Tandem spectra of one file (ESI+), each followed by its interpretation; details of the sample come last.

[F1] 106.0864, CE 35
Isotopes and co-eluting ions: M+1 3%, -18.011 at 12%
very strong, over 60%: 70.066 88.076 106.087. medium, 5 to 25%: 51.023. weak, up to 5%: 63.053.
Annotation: Precursor loses H2O to 88.076, 2 H2O to 70.066. Fragments: 88.076 C4H10NO+, 70.066 C4H8N+. Tentatively Diethanolamine, OCCNCCO or a related isomer (C4H11NO2, [M+H]+). Retention time: 6.7 min.
Candidates for C4H11NO2 [M+H]+, with the chance of each: Diethanolamine, OCCNCCO (0.48); 1-amino-2-methylpropane-1,2-diol, CC(C)(O)C(N)O (0.05); other (0.47)

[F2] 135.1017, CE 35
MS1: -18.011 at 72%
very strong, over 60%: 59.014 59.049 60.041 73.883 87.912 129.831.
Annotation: Main product ions: 59.049 C3H7O+, 59.014 C2H3O2+. Ion C6H15O3+, likely [M+H]+ of C6H14O3; structure open. Some main peaks are unassigned, so the spectrum may be mixed. Retention time: 6.7 min.

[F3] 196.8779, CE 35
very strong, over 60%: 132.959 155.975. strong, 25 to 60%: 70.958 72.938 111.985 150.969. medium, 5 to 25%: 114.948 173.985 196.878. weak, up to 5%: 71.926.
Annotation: Reads as inorganic or metal-containing ion. The spectrum may be mixed. Retention time: 6.7 min.

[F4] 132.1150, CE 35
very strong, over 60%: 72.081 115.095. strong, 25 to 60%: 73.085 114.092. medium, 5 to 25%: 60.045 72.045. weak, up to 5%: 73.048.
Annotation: Unknown. The spectrum may be mixed. Retention time: 6.7 min.

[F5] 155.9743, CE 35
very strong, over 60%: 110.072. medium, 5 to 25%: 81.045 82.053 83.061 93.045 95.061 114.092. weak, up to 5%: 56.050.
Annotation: Not annotated. The spectrum may be mixed. Retention time: 6.7 min.

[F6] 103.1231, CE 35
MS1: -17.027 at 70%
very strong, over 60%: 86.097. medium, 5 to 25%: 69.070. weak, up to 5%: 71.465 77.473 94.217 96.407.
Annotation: Precursor loses NH3 to 86.097. Ion C5H15N2+, likely [M+H]+ of C5H14N2; structure open. Retention time: 6.7 min.
Candidates for C5H14N2 [M+H]+, with the chance of each: Cadaverine, NCCCCCN (0.08); Dimethylaminopropylamine, CN(C)CCCN (0.06); N'-methyl-N'-propan-2-ylmethanediamine, CC(C)N(C)CN (0.04); N-Isopropylethylenediamine, CC(C)NCCN (0.04); 2-methylbutane-1,1-diamine, CCC(C)C(N)N (0.03); other (0.75)

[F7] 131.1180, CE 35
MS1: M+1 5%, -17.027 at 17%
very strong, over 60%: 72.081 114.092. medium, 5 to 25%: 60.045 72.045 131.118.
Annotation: Precursor loses NH3 to 114.092. Fragment formulas: 114.092 C6H12NO+, 72.081 C4H10N+, 60.045 C2H6NO+. Likely N-acetylputrescine, CC(=O)NCCCCN (C6H14N2O, [M+H]+). Retention time: 6.7 min.
Candidates for C6H14N2O [M+H]+, with the chance of each: N-acetylputrescine, CC(=O)NCCCCN (0.83); other (0.17)

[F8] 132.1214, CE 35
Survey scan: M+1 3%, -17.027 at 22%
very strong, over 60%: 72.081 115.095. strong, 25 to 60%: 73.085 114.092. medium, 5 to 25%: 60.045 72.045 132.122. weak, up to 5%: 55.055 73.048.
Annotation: Precursor loses NH3 to 115.095. C6H14N2O, seen as [M+H]+; assigned to N-acetylputrescine, CC(=O)NCCCCN. Likely class: Carboximidic acids and derivatives. What was isolated is the M+1 isotope of that ion. Retention time: 6.7 min.

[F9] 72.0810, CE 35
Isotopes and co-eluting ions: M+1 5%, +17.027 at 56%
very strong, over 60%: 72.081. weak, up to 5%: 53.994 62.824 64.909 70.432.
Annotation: Best ion formula, uncertain: C4H10N+. This ion alone may not settle the call. Retention time: 6.7 min.

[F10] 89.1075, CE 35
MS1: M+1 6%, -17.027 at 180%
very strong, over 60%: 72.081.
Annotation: Precursor loses NH3 to 72.081. Likely Putrescine, NCCCCN or a close isomer (C4H12N2, [M+H]+). Likely class: Organonitrogen compounds. Retention time: 6.7 min.
Candidates for C4H12N2 [M+H]+, with the chance of each: Putrescine, NCCCCN (0.48); other (0.52)

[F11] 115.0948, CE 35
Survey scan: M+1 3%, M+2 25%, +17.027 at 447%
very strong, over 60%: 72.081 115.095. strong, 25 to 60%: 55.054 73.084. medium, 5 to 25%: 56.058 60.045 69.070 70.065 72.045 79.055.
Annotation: Ion C6H12NO+, likely [M+H]+ of C6H11NO; structure open. What was isolated is the M+1 isotope of that ion. Retention time: 6.7 min.

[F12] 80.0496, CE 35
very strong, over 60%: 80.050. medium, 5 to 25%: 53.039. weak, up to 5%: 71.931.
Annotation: Precursor loses HCN to 53.039. Ion formula C5H6N+; adduct and structure open. A better scan would help confirm this. Retention time: 6.8 min.

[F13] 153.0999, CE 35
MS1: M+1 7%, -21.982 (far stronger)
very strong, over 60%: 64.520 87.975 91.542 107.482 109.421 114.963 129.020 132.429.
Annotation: Ion formula C6H14N2NaO+; adduct and structure open. This ion alone may not settle the call. Some main peaks are unassigned, so the spectrum may be mixed. Retention time: 6.8 min.

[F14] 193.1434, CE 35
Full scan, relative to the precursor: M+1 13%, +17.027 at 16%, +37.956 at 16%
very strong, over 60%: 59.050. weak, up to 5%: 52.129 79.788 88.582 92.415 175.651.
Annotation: Ion formula C9H21O4+; adduct and structure open. A better scan would help confirm this. Retention time: 6.8 min.
Candidates for C9H20O4 [M+H]+, with the chance of each: 2-[2-(2-hydroxypropoxy)propoxy]propan-1-ol, CC(O)COC(C)COC(C)CO (0.30); CC(CO)OCCCOCCCO (in silico) (0.03); other (0.67)

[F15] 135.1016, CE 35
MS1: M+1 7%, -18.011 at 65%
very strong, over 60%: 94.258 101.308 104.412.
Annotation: Ion formula C6H15O3+; adduct and structure open. A better scan would help confirm this. Some main peaks are unassigned, so the spectrum may be mixed. Retention time: 6.8 min.

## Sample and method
Organism: Vibrio cholerae
MS platform: Thermo Fusion Orbitrap
Strain: N16961 background
Material: bacterial cells
Method: hilic pos
Run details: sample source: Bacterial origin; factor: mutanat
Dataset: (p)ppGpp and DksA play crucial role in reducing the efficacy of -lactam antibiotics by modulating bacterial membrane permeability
